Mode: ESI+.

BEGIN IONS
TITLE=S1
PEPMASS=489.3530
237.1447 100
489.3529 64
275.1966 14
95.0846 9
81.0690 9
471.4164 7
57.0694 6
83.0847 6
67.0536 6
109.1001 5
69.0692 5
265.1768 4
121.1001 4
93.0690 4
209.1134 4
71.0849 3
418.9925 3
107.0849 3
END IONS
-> Assigned ions: 275.1966 C16H28NaO2+, 237.1447 C12H22NaO3+, 95.0846 C7H11+. Tentative composition C28H50NaO5+. (p = 0.70). Elutes at 14.1 min.

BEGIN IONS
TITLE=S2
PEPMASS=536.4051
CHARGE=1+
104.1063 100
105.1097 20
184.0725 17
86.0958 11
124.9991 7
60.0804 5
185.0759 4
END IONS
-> Assigned ions: 184.0725 C5H15NO4P+, 104.1063 C5H14NO+, 86.0958 C5H12N+. Likely the lipid LPC O-20:1 (C28H58NO6P, [M+H]+). (p = 0.85). Elutes at 14.1 min.

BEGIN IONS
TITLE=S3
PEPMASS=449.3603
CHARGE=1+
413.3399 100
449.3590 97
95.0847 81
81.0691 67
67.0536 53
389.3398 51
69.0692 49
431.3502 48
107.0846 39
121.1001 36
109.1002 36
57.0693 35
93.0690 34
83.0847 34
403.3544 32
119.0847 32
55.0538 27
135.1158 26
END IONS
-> Mass differences fit CH2O2 to 403.3544. Main product ions: 95.0847 C7H11+, 81.0691 C6H9+, 67.0536 C5H7+. The ion is C28H49O4+. (p = 1.00). Elutes at 14.1 min.

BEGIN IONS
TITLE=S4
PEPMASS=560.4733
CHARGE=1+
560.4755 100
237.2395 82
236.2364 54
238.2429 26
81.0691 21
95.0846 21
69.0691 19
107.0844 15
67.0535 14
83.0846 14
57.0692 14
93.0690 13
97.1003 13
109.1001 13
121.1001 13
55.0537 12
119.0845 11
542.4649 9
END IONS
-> Low-mass fragments fit 107.0844 C8H11+, 95.0846 C7H11+, 81.0691 C6H9+, 69.0691 C5H9+, 67.0535 C5H7+. Formula: undetermined. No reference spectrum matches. Elutes at 14.2 min.

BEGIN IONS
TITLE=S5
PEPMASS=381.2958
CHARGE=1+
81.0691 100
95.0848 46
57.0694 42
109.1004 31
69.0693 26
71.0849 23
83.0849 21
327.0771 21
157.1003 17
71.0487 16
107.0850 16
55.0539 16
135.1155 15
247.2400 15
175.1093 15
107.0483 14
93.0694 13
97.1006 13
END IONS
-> Low-mass fragments fit 109.1004 C8H13+, 95.0848 C7H11+, 81.0691 C6H9+, 69.0693 C5H9+, 57.0694 C4H9+. Formula: undetermined. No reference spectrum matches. Elutes at 14.2 min.

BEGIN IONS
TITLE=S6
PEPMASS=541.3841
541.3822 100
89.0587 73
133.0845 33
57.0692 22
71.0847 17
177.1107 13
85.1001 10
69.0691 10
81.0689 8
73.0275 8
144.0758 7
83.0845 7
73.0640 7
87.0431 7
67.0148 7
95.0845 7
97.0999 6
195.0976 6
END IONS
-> Low-mass fragments fit 133.0845 C6H13O3+, 89.0587 C4H9O2+, 85.1001 C6H13+, 71.0847 C5H11+, 57.0692 C4H9+. Commonly read as 133.0845 (polyethylene glycol unit), 89.0587 (polyethylene glycol unit), though other structures fit. Formula: undetermined. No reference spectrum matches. Elutes at 14.1 min.

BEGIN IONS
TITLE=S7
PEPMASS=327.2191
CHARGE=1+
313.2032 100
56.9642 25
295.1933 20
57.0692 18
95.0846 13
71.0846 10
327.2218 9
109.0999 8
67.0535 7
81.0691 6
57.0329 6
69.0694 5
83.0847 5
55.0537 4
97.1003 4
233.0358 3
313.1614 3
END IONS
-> Mass differences fit CH4O to 295.1933. Low-mass fragments fit 109.0999 C8H13+, 95.0846 C7H11+, 71.0846 C5H11+, 67.0535 C5H7+, 57.0692 C4H9+. Formula: undetermined. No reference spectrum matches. Elutes at 14.1 min.

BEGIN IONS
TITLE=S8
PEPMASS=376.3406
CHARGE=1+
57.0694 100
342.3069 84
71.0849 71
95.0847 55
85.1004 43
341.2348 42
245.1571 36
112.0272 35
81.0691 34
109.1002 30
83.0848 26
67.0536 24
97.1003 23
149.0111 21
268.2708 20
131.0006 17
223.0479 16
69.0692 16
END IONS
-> Main product ions: 95.0847 C7H11+, 85.1004 C6H13+, 71.0849 C5H11+, 57.0694 C4H9+. Likely the lipid MG 18:0 (C21H42O4, [M+NH4]+). (p = 0.88). Elutes at 14.2 min.

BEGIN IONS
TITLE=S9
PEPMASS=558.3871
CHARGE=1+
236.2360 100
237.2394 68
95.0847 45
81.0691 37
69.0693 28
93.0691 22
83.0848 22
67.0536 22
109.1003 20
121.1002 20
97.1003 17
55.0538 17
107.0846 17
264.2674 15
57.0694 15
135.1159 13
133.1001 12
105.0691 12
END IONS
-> Likely formula C28H58NO6P ([M+Na]+, ion C28H58NNaO6P+). This scan alone may not settle the call. (p = 0.91). Elutes at 14.1 min.

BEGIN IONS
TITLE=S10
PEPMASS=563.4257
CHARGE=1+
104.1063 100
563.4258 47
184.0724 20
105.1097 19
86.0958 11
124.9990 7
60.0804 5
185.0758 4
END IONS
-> Low-mass fragments fit 104.1063 C5H14NO+, 86.0958 C5H12N+, 60.0804 C3H10N+. Commonly read as 104.1063 (choline), though other structures fit. Formula: undetermined. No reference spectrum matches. Elutes at 14.2 min.

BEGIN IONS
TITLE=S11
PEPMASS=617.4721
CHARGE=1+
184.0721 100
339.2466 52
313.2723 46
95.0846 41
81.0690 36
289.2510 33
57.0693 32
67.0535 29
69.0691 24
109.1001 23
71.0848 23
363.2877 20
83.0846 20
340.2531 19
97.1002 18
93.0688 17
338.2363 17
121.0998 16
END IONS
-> Low-mass fragments fit 95.0846 C7H11+, 81.0690 C6H9+, 69.0691 C5H9+, 67.0535 C5H7+, 57.0693 C4H9+. Formula: undetermined. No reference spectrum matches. Elutes at 14.1 min.

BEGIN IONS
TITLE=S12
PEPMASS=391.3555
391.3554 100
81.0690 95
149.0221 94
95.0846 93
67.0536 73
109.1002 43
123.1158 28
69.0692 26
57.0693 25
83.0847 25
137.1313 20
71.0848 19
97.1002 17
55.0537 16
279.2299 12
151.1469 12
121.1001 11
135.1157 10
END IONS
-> Peaks explained: 109.1002 C8H13+, 95.0846 C7H11+, 81.0690 C6H9+, 67.0536 C5H7+. Likely formula C26H46O2 ([M+H]+, ion C26H47O2+). (p = 0.90). Elutes at 14.2 min.

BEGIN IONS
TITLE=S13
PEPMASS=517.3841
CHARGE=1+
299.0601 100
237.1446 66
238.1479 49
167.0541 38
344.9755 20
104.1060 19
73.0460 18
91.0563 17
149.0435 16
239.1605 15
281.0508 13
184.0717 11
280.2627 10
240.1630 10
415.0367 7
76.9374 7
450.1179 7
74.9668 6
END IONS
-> Low-mass fragments fit 149.0435 C5H9O5+, 104.1060 C5H14NO+. Commonly read as 104.1060 (choline), though other structures fit. Formula: undetermined. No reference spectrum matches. Elutes at 14.1 min.

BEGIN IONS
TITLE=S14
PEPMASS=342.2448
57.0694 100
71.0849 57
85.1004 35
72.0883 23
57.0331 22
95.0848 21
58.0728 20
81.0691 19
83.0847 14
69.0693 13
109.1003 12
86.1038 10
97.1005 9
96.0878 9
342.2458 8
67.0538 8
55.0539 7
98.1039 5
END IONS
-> Candidate ion formulas, none certain: C19H36NO2S+, score 0.57. If right, neutral C19H35NO2S, [M+H]+. Assuming C19H36NO2S+: peaks explained: 85.1004 C6H13+, 71.0849 C5H11+, 57.0694 C4H9+. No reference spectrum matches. Elutes at 14.2 min.

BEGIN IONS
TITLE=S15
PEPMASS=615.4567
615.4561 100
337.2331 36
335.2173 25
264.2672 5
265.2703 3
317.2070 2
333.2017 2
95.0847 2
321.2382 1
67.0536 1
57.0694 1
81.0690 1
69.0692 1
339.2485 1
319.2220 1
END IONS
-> Tentative composition C36H64NaO6+. This scan alone may not settle the call. (p = 0.88). Elutes at 14.1 min.

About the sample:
Species: Homo sapiens
Instrument: Orbitrap Fusion Lumos
Extract: cold ethanol protein precipitation
Method: C18 HSS T3, positive mode
Group: suite 1 material A
Material: plasma (NIST RM 8231 suite)
Data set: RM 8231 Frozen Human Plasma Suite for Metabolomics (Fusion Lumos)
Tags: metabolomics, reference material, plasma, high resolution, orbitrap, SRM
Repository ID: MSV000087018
